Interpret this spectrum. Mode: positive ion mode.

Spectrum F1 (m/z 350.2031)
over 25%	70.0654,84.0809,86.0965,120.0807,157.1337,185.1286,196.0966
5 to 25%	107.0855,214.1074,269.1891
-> Tentative composition C16H29N3NaO4+. This spectrum alone may not be enough to confirm it. (p = 0.66). Observed at 2.5 min.
Fragment ions: 70.0654 = C4H8N+; 84.0809 = C5H10N+; 86.0965 = C5H12N+; 107.0855 = C8H11+; 120.0807 = C8H10N+; 157.1337 = C8H17N2O+; 185.1286 = C9H17N2O2+; 196.0966 = C10H14NO3+; 214.1074 = C10H16NO4+

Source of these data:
Organism: Mus musculus
Mass spectrometer: Q Exactive
Preparation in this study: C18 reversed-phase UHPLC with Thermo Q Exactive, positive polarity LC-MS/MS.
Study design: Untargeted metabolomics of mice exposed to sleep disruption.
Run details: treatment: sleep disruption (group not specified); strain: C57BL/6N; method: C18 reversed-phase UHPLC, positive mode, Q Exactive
Study: ONR MouseStudy
Accession: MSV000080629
